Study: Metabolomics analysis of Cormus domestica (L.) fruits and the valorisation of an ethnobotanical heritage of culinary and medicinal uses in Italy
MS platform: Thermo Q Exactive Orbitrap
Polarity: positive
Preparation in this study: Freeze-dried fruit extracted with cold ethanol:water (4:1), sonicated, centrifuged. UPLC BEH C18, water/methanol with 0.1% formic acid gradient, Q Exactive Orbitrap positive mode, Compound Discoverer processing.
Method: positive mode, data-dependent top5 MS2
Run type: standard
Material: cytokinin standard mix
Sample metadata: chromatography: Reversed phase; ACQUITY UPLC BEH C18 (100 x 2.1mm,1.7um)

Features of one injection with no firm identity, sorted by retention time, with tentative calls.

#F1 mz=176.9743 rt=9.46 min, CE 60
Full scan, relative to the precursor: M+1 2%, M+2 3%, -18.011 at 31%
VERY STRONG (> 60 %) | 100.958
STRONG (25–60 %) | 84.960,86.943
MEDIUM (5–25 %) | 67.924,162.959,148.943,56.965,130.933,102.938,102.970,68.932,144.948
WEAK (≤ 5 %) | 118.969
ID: Reads as inorganic or metal-containing ion.

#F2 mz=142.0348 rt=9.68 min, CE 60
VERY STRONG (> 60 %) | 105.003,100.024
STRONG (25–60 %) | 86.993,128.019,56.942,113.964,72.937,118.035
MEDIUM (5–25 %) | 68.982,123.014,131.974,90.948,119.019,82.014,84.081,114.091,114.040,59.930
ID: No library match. Formula: undetermined. Mass differences fit C2H2O to 100.024. The spectrum may be mixed.

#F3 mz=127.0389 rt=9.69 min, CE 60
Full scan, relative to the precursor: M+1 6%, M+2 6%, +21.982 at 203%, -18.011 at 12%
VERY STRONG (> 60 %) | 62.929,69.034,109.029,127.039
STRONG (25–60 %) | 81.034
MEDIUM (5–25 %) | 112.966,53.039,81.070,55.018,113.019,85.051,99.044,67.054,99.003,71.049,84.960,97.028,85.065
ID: Composition C6H7O3+; not identified further.
Peak assignments: m/z 53.039 C4H5+ loss of C2H2O3 | m/z 55.018 C3H3O+ loss of C3H4O2 | m/z 69.034 C4H5O+ loss of C2H2O2 | m/z 71.049 C4H7O+ loss of C2O2 | m/z 81.034 C5H5O+ loss of CH2O2 | m/z 97.028 C5H5O2+ loss of CH2O | m/z 99.044 C5H7O2+ loss of CO | m/z 109.029 C6H5O2+ loss of H2O | m/z 127.039 C6H7O3+ (precursor)

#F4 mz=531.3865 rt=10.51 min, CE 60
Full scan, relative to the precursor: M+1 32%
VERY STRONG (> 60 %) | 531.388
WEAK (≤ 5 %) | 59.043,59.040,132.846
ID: Composition C27H56NaO8+; not identified further. Another ion of the same compound would help confirm this.

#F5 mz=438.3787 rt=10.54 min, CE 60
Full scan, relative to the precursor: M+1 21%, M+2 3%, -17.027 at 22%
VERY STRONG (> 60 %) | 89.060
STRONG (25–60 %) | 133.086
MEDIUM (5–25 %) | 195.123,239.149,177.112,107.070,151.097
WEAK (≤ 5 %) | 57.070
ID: Likely formula C23H48O6 ([M+NH4]+, ion C23H52NO6+). Class: Organooxygen compounds.
Peak assignments: m/z 57.070 C4H9+ | m/z 107.070 C4H11O3+ | m/z 151.097 C6H15O4+ | m/z 195.123 C8H19O5+ | m/z 239.149 C10H23O6+
Candidates for C23H48O6 [M+NH4]+, with the chance of each: 0.13 2-[2-[2-[2-(2-tridecoxyethoxy)ethoxy]ethoxy]ethoxy]ethanol, CCCCCCCCCCCCCOCCOCCOCCOCCOCCO | 0.08 CCCCCCCCCCCC(C)OCCOCCOCCOCCOCCO (in silico) | 0.03 CCCCCCCC(CCCCC)OCCOCCOCCOCCOCCO | 0.76 other

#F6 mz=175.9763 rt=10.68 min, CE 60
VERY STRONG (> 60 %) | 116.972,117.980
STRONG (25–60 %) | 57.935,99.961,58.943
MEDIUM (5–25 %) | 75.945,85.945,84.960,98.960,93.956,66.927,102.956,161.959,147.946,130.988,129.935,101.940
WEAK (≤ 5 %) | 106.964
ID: Reads as inorganic or metal-containing ion. The spectrum may be mixed.

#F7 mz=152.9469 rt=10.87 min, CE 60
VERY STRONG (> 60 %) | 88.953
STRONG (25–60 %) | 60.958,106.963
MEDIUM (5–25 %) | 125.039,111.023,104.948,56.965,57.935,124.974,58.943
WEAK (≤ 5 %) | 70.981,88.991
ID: Reads as inorganic or metal-containing ion. The spectrum may be mixed.

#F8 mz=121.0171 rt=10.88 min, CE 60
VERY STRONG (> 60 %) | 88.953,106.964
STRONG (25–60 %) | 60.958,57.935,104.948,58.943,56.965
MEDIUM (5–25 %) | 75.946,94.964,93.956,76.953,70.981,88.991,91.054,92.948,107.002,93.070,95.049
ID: Reads as inorganic or metal-containing ion. The spectrum may be mixed.

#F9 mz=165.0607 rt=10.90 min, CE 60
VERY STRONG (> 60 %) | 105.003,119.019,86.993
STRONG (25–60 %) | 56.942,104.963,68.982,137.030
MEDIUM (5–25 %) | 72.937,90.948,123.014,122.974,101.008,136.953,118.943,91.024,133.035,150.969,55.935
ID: Likely magnesium adduct ion: MgC4H13O5+. The spectrum may be mixed.

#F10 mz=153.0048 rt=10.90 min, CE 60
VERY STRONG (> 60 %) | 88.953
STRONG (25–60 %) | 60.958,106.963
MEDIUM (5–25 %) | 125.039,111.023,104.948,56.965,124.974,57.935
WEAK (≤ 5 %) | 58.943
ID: Reads as inorganic or metal-containing ion. The spectrum may be mixed.

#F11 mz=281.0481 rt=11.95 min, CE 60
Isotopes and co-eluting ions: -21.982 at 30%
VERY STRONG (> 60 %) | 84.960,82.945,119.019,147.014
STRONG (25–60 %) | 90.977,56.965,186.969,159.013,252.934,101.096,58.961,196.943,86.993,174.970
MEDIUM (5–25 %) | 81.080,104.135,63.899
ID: Reads as inorganic or metal-containing ion.

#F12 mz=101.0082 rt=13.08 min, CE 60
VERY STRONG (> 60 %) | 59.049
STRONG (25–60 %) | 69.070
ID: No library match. Formula: undetermined. The spectrum may be mixed.

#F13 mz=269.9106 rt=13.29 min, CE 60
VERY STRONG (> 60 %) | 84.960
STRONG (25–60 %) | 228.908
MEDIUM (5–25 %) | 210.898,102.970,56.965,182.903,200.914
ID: Reads as inorganic or metal-containing ion.

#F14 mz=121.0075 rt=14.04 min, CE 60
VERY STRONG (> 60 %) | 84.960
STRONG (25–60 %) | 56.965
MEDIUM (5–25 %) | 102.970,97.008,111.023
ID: Likely calcium adduct ion: CaC4H5N2+. The spectrum may be mixed.

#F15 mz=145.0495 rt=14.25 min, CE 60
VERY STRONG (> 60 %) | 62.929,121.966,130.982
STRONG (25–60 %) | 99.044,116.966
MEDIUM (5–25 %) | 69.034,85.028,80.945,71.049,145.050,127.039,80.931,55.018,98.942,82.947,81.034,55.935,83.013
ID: Composition C6H9O4+; not identified further. Much of the strong signal is not assigned to this ion. The spectrum may be mixed.

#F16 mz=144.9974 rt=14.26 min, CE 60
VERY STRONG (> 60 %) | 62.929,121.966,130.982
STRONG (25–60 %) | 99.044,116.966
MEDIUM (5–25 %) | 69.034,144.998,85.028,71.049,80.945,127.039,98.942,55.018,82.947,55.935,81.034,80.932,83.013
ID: Reads as inorganic or metal-containing ion. A better scan would help confirm this. The spectrum may be mixed.

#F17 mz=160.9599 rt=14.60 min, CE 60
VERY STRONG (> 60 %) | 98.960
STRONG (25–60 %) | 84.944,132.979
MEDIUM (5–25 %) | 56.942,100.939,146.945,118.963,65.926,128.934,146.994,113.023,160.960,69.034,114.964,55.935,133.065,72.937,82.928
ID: Reads as inorganic or metal-containing ion. The spectrum may be mixed.

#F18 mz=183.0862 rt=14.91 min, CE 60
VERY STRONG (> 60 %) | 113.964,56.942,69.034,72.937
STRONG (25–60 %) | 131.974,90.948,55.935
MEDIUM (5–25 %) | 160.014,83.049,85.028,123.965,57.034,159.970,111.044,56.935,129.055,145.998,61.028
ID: Tentative composition C6H15O6+. Another ion of the same compound would help confirm this. Much of the strong signal is not assigned to this ion. The spectrum may be mixed.
